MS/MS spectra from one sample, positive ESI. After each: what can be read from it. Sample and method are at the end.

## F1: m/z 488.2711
182.1012	148
185.1656	519	C10H21N2O+
192.0803	139	C14H10N+
201.1234	200	C9H17N2O3+
203.0804	148	C11H11N2O2+
213.0818	178	C4H13N4O6+
213.1030	138	C13H13N2O+
213.1653	177
215.1405	303	C13H17N3+•
222.0869	253	C10H12N3O3+
240.1038	479
256.1345	381
257.1270	142
258.1079	999	C10H16N3O5+
274.1400	499	C11H20N3O5+
276.1190	291	C10H18N3O6+
326.1701	240	C15H24N3O5+
357.1861	166
369.2012	164	C18H29N2O6+
371.2106	164
375.1933	169
397.1713	160	C19H27NO8+•
Ion formula probably C21H38N5O8+. Observed at 204 s.

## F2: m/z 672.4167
187.1051	233
240.1907	215
246.1439	238	C10H20N3O4+
250.1857	211
256.1288	418	C11H18N3O4+
256.1927	330	C17H24N2+•
268.1917	565	C15H26NO3+
269.1933	328
283.2102	233
318.2036	222
319.2013	511	C18H27N2O3+
320.2047	292
325.2071	387	C12H29N4O6+
337.2115	984	C18H29N2O4+
387.3199	262
388.2197	359	C16H30N5O6+
388.3257	233
406.2312	999
412.2469	281	C22H36O7+•
414.2550	272	C15H36N5O8+
424.2432	365	C21H34N3O6+
425.2466	240
Ion formula probably C32H58N5O10+. This ion alone may not settle the call. Observed at 347 s.

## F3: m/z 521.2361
188.1070	160	C12H14NO+
218.0774	90	C7H12N3O5+
233.1330	201	C18H17+
243.0181	92
247.1304	147	C13H17N3O2+•
260.8963	92
261.1231	999	C14H17N2O3+
262.1250	277
285.1520	115	C21H19N+•
311.0572	81
311.9384	88
323.0598	97
324.9652	71
337.0831	117	C18H13N2O5+
342.0932	95
374.0557	139
386.4698	90
454.9251	100
483.0300	107
502.2027	95
506.1829	92
519.2206	120
Ion formula probably C28H33N4O6+. This scan alone may not settle the call. Observed at 97 s.

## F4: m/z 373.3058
181.1920	95
205.1957	130	C15H25+
222.2225	233	C15H28N+
223.2056	190	C15H27O+
224.0881	106
235.0644	103
240.2342	251
253.1518	120
260.2081	123
269.2252	101
270.0275	122
292.2303	170
295.2756	337
301.0966	104
318.2025	123
319.2729	716	C20H35N2O+ (loss of 3 H2O)
320.2775	258
337.2856	432	C20H37N2O2+ (loss of 2 H2O)
338.2686	999	C20H36NO3+ (loss of H2O + NH3)
339.2747	336
356.2769	543
370.2111	106
Ion formula probably C20H41N2O4+. This scan alone may not settle the call. Observed at 329 s.

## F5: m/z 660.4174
187.1136	123
228.1948	422	C13H26NO2+
231.1716	379
232.1736	129
238.1826	524
256.1314	482
256.1912	999	C14H26NO3+
307.2023	393	C17H27N2O3+
325.2098	610
337.2072	253	C13H29N4O6+
366.2378	302	C19H32N3O4+
367.0975	149	C10H17N5O10+•
369.2190	119
376.2198	173	C15H30N5O6+
394.2348	490
395.2314	156	C21H33NO6+•
399.3191	118
409.1662	265
412.2407	396	C15H34N5O8+
431.2694	195	C16H39N4O9+
475.2990	118
511.3134	223	C25H43N4O7+
Ion formula probably C31H58N5O10+. Observed at 335 s.

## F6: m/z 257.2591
182.9995	71
201.0811	74
215.1113	56
219.0910	82
229.0356	79
240.2324	999	C15H30NO+ (loss of NH3)
241.2338	156
254.1158	105
Ion formula probably C15H33N2O+. Observed at 311 s.
Candidates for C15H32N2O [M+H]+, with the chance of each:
  N-(3-aminopropyl)dodecanamide, CCCCCCCCCCCC(=O)NCCCN (0.16)
  N-(2-aminoethyl)tridecanamide, CCCCCCCCCCCCC(=O)NCCN (0.08)
  something else (0.76)

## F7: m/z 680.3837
254.1686	27
280.1996	23	C13H27N3NaO2+
340.1138	29
369.3059	82
387.3201	185
388.3283	36
427.2169	35
430.2560	30
439.1779	100	C17H28N4NaO8+
508.2343	35
509.2339	24
534.2683	28
549.2890	27	C25H42N4NaO8+
552.2648	397
553.2703	163
567.2980	148	C25H44N4NaO9+
568.3082	39
650.3302	27
651.3655	30
662.3671	85
663.3582	27	C31H52N4NaO10+ (loss of NH3)
680.3812	999	precursor
Ion formula probably C31H55N5NaO10+. Observed at 345 s.

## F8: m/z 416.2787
173.1331	999	C13H17+
174.1447	104
178.0635	91
185.1322	503	C14H17+
220.0447	67
223.0782	106
236.1796	70
248.9902	85
255.2077	250
266.1978	68
270.0817	67
303.1898	87
314.2078	67
326.0673	77
336.2155	89	C19H30NO4+ (loss of C6H8)
343.1366	97
343.1922	73
353.2525	93
355.9894	67
361.1684	80
363.2698	70
390.1604	69
Ion formula probably C25H38NO4+. Observed at 336 s.

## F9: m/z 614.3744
185.0470	158	C11H7NO2+•
194.0981	155
210.1491	999	C12H20NO2+
210.1888	207
256.1294	309	C11H18N3O4+
268.0174	222
279.1661	348	C10H23N4O5+
279.1995	178
281.1266	270
297.1822	332	C18H23N3O+•
304.2113	158	C15H30NO5+
325.2861	168	C19H37N2O2+
346.1169	162
357.0071	156
357.1938	166
366.2016	203	C18H28N3O5+
367.1749	172	C19H27O7+
388.1237	199	C14H20N4O9+•
393.2112	162
426.1617	178	C19H26N2O9+•
584.6475	263
605.8177	174
Ion formula probably C29H52N5O9+. Observed at 311 s.
Candidates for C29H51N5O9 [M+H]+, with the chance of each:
  Stephensiolide B, CCCCCCCC(=O)NC1C(=O)NC(CO)C(=O)NC(CO)C(=O)NC(C(C)C)C(=O)NC(C(C)CC)C(=O)OC1C (0.20)
  something else (0.80)

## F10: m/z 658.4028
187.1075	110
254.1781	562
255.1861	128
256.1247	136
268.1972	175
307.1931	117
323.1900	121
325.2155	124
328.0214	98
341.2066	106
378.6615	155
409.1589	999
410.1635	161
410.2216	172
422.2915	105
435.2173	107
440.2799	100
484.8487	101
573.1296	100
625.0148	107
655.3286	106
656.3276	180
Ion formula probably C31H56N5O10+. This scan alone may not settle the call. Observed at 324 s.

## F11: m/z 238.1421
169.9884	32
178.1221	999	C11H16NO+ (loss of C2H4O2)
179.1238	283
188.0555	21
238.1403	129
Ion formula probably C13H20NO3+. This scan alone may not settle the call. Observed at 299 s.

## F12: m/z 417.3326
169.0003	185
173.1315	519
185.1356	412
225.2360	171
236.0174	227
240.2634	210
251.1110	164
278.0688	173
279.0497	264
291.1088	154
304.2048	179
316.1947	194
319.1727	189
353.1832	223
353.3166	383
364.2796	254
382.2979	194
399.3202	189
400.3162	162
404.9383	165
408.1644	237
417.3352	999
Mass differences fit CH2O2 + H2O to 353.3166. No confident formula. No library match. Observed at 341 s.

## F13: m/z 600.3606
182.1553	248
187.1076	136	C8H15N2O3+
194.0952	120
210.1477	999
217.1579	160	C15H21O+
228.1582	624
239.1069	143	C16H15O2+
251.1751	145	C14H23N2O2+
256.1335	248	C16H18NO2+
269.1847	771	C14H25N2O3+
279.1703	476	C15H23N2O3+
297.1809	396	C15H25N2O4+
311.1740	130
348.1929	468
349.1928	184
366.2036	974
367.2086	177
373.2023	122
384.2115	382	C18H30N3O6+
401.2393	143	C18H33N4O6+
403.2210	119	C19H33NO8+•
597.3084	130
Ion C28H50N5O9+, likely [M+H]+ of C28H49N5O9; structure open. Observed at 330 s.
Candidates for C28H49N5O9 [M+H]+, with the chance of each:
  Stephensiolide A, CCCCCCCC(=O)NC1C(=O)NC(CO)C(=O)NC(CO)C(=O)NC(C(C)C)C(=O)NC(C(C)C)C(=O)OC1C (0.45)
  something else (0.55)

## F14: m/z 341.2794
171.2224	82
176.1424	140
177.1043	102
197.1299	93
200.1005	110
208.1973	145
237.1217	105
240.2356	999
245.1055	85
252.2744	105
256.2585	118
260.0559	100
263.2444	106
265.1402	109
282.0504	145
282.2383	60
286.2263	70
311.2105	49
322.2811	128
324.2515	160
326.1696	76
Ion formula probably C19H37N2O3+. This ion alone may not settle the call. Much of the strong signal is not assigned to this ion. Observed at 311 s.

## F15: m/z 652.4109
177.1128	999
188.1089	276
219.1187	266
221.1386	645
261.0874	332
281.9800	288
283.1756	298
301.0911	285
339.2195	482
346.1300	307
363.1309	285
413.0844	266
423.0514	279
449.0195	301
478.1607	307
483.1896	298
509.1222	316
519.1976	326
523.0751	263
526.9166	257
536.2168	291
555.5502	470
Ion formula probably C28H62NO15+. Much of the strong signal is not assigned to this ion. Observed at 207 s.

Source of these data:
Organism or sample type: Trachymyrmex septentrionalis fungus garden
Mass spectrometer: maXis
Sample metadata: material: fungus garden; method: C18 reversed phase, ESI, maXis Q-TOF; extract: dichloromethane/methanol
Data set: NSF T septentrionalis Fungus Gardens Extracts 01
